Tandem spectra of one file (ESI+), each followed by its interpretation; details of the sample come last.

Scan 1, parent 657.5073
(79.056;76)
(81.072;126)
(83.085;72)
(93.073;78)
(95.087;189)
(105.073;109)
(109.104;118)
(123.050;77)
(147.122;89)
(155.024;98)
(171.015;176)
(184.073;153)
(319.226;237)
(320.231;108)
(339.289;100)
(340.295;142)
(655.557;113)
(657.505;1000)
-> Low-mass fragments fit 95.087 C7H11+, 83.085 C6H11+, 81.072 C6H9+, 79.056 C6H7+. tR 372 s.

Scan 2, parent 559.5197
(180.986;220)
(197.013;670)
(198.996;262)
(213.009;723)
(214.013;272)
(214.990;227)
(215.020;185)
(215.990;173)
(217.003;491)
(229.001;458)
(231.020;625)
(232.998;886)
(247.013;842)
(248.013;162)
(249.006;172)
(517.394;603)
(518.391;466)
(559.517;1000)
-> Ion formula C34H68N2NaO2+; adduct and structure open. This ion alone may not settle the call. Some main peaks are unassigned, so the spectrum may be mixed. tR 376 s.

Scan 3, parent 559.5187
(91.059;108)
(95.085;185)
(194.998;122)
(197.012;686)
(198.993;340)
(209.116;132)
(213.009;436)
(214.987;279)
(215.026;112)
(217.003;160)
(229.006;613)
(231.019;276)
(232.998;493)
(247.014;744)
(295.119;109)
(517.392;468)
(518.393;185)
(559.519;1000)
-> Ion formula C34H68N2NaO2+; adduct and structure open. This ion alone may not settle the call. tR 377 s.

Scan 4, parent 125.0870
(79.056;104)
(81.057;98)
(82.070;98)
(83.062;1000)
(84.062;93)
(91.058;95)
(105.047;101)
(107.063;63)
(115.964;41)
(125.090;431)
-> Unknown. tR 379 s.

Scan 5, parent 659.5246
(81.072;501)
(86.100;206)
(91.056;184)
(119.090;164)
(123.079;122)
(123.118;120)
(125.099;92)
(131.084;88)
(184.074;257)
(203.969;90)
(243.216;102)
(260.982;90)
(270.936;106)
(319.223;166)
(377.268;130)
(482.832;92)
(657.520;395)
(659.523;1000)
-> Low-mass fragments fit 123.118 C9H15+. tR 380 s.

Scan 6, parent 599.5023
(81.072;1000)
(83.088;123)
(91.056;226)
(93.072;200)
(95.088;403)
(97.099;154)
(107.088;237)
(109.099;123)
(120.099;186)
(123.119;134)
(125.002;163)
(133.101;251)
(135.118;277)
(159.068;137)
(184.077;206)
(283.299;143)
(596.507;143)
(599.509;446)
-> Low-mass fragments fit 135.118 C10H15+, 133.101 C10H13+, 123.119 C9H15+, 81.072 C6H9+. tR 381 s.

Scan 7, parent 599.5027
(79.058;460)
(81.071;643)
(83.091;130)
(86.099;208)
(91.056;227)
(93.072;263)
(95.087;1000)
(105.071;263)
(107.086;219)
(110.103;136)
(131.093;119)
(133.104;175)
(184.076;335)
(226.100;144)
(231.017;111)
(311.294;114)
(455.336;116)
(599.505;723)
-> Low-mass fragments fit 107.086 C8H11+, 95.087 C7H11+, 81.071 C6H9+. tR 383 s.

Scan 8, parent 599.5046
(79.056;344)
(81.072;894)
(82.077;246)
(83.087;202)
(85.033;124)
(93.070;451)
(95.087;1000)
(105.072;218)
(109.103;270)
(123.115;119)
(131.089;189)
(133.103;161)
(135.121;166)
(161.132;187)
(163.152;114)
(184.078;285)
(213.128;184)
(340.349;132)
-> Best ion formula, uncertain: C39H67O4+. Some main peaks are unassigned, so the spectrum may be mixed. tR 385 s.

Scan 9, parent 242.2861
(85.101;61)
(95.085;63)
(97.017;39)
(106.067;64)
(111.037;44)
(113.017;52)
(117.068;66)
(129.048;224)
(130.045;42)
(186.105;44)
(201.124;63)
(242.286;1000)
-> Ion formula C16H36N+; adduct and structure open. This scan alone may not settle the call. tR 385 s.

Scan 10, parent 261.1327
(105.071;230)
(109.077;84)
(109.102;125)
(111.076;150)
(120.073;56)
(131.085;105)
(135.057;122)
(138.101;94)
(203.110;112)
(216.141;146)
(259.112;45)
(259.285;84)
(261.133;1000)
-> Low-mass fragments fit 109.102 C8H13+, 109.077 C6H9N2+. tR 386 s.

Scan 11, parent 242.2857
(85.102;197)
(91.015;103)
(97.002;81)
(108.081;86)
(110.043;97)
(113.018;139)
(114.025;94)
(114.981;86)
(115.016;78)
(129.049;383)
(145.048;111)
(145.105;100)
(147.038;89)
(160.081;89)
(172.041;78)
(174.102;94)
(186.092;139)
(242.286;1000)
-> Ion formula C16H36N+; adduct and structure open. This scan alone may not settle the call. tR 386 s.

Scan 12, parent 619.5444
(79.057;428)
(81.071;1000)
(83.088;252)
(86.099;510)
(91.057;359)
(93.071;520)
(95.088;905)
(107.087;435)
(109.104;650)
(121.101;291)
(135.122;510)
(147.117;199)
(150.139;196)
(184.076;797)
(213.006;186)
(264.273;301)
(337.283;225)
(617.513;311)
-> Low-mass fragments fit 107.087 C8H11+, 93.071 C7H9+, 81.071 C6H9+. tR 387 s.

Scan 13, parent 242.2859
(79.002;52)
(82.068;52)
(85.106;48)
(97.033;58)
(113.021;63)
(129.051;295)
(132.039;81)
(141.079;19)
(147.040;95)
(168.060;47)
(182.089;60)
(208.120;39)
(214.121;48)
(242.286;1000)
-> Ion formula C16H36N+; adduct and structure open. This scan alone may not settle the call. tR 387 s.

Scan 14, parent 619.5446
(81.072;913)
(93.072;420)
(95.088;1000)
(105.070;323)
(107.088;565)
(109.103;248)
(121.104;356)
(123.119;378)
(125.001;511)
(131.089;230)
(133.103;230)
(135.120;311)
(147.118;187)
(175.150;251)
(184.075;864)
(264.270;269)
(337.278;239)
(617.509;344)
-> Low-mass fragments fit 147.118 C11H15+, 109.103 C8H13+. tR 388 s.

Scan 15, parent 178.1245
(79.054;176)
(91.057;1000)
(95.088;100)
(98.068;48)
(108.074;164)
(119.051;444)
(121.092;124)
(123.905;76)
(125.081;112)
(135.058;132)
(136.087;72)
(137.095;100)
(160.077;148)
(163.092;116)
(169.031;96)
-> Ion formula C11H16NO+; adduct and structure open. This scan alone may not settle the call. Some main peaks are unassigned, so the spectrum may be mixed. tR 389 s.

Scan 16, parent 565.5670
(81.073;44)
(95.088;65)
(107.088;22)
(153.056;22)
(190.966;23)
(191.109;23)
(209.122;49)
(237.110;24)
(264.274;22)
(281.297;66) "C18H37N2+"
(282.281;924) "C18H36NO+"
(283.284;201)
(299.306;92) "C18H39N2O+"
(309.328;108) "C20H41N2+"
(310.312;1000) "C20H40NO+"
(311.317;257)
(327.340;58) "C20H43N2O+"
(565.570;85) "C36H73N2O2+ (precursor)"
-> Likely N-[2-(hexadecanoylamino)ethyl]octadecanamide, CCCCCCCCCCCCCCCCCC(=O)NCCNC(=O)CCCCCCCCCCCCCCC or a close isomer (C36H72N2O2, [M+H]+). (p = 0.72). tR 390 s.
Ranked candidates for C36H72N2O2 [M+H]+: N-[2-(hexadecanoylamino)ethyl]octadecanamide, CCCCCCCCCCCCCCCCCC(=O)NCCNC(=O)CCCCCCCCCCCCCCC (0.72); none of these (0.28)

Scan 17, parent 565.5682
(85.102;27)
(95.088;28)
(209.119;21)
(281.298;107) "C18H37N2+"
(282.280;1000) "C18H36NO+"
(283.283;179)
(299.304;96) "C18H39N2O+"
(308.289;26)
(309.327;127) "C20H41N2+"
(310.312;882) "C20H40NO+"
(311.314;206)
(312.325;24)
(327.337;55) "C20H43N2O+"
(565.568;110) "C36H73N2O2+ (precursor)"
-> Likely N-[2-(hexadecanoylamino)ethyl]octadecanamide, CCCCCCCCCCCCCCCCCC(=O)NCCNC(=O)CCCCCCCCCCCCCCC or a close isomer (C36H72N2O2, [M+H]+). (p = 0.73). tR 391 s.
Ranked candidates for C36H72N2O2 [M+H]+: N-[2-(hexadecanoylamino)ethyl]octadecanamide, CCCCCCCCCCCCCCCCCC(=O)NCCNC(=O)CCCCCCCCCCCCCCC (0.73); none of these (0.27)

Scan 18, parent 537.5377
(85.105;34)
(93.072;35)
(197.014;40)
(198.989;51)
(213.010;94)
(217.004;43)
(229.002;64)
(231.023;59)
(247.015;57)
(254.247;38)
(264.271;71) "C18H34N+"
(281.295;187) "C18H37N2+"
(282.216;34)
(282.282;1000) "C18H36NO+"
(283.284;239)
(299.308;160) "C18H39N2O+"
(517.393;84)
(537.538;79) "C34H69N2O2+ (precursor)"
-> [M+H]+ of C34H68N2O2; a weak lead is N-[2-(hexadecanoylamino)ethyl]hexadecanamide, CCCCCCCCCCCCCCCC(=O)NCCNC(=O)CCCCCCCCCCCCCCC or something close to it. Likely class: Fatty Acyls. (p = 0.67). tR 396 s.
Ranked candidates for C34H68N2O2 [M+H]+: N-[2-(hexadecanoylamino)ethyl]hexadecanamide, CCCCCCCCCCCCCCCC(=O)NCCNC(=O)CCCCCCCCCCCCCCC (0.67); none of these (0.33)

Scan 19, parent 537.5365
(95.088;31)
(197.012;67)
(198.013;36)
(213.013;40)
(216.999;37)
(229.003;60)
(231.019;41)
(232.996;87)
(247.013;53)
(248.012;36)
(264.270;86) "C18H34N+"
(281.296;114) "C18H37N2+"
(282.280;1000) "C18H36NO+"
(283.284;159)
(299.307;60) "C18H39N2O+"
(310.308;45) "C20H40NO+"
(517.397;36)
(537.543;38)
-> Best ion formula, uncertain: C34H69N2O2+. (p = 0.59). tR 398 s.
Ranked candidates for C34H68N2O2 [M+H]+: N-[2-(hexadecanoylamino)ethyl]hexadecanamide, CCCCCCCCCCCCCCCC(=O)NCCNC(=O)CCCCCCCCCCCCCCC (0.31); none of these (0.69)

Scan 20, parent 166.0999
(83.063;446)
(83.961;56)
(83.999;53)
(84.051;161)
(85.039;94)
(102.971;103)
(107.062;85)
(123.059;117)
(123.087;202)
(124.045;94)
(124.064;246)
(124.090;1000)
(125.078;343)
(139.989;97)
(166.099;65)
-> Losses from the precursor: C2H2O to 124.090. tR 400 s.

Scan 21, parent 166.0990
(83.062;335)
(84.084;71)
(106.065;45) "C7H8N+ (CH4N2O lost)"
(107.050;58) "C7H7O+ (CH5N3 lost)"
(108.082;49) "C7H10N+ (CH2N2O lost)"
(109.028;69)
(109.055;58)
(109.078;123) "C6H9N2+ (C2H3NO lost)"
(121.078;54)
(123.093;176) "C7H11N2+ (HNCO lost)"
(124.040;49)
(124.088;1000) "C6H10N3+ (C2H2O lost)"
(125.079;239)
(126.087;98)
(148.082;53)
(150.067;56) "C7H8N3O+ (CH4 lost)"
(157.000;53)
(166.097;69) "C8H12N3O+ (precursor)"
-> Best ion formula, uncertain: C8H12N3O+. This scan alone may not settle the call. (p = 0.72). tR 401 s.

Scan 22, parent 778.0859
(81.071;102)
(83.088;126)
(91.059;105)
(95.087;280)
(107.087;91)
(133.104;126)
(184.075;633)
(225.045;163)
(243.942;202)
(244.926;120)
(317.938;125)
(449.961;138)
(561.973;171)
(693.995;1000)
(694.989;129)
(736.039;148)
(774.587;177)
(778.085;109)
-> Losses from the precursor: C3H6 to 736.039. Low-mass fragments fit 95.087 C7H11+, 81.071 C6H9+. tR 401 s.

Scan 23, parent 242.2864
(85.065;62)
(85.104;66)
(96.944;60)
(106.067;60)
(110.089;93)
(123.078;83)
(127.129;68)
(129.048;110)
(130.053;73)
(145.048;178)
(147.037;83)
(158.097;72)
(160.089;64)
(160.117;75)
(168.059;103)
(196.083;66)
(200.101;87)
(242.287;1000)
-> Best ion formula, uncertain: C16H36N+. This scan alone may not settle the call. tR 402 s.

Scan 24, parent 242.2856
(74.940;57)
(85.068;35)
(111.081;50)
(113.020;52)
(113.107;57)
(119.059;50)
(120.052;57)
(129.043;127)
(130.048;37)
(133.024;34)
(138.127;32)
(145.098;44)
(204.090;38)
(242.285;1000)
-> Best ion formula, uncertain: C16H36N+. This scan alone may not settle the call. tR 403 s.

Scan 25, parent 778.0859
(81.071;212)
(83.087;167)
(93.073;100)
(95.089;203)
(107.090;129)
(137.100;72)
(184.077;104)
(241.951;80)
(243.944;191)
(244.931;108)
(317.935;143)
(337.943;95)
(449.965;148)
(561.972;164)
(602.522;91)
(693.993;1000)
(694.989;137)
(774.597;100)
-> Low-mass fragments fit 83.087 C6H11+, 81.071 C6H9+. tR 404 s.

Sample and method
Listed for the study as a whole: Mus musculus, Trypanosoma cruzi
MS platform: maXis
Study design: Mice were infected with Trypanosoma cruzi strains and hearts were sampled during acute and chronic infection alongside uninfected age-matched controls. Hearts were divided into sections from base to apex and extracted with aqueous and organic solvents to map metabolite changes in Chagas disease.
Preparation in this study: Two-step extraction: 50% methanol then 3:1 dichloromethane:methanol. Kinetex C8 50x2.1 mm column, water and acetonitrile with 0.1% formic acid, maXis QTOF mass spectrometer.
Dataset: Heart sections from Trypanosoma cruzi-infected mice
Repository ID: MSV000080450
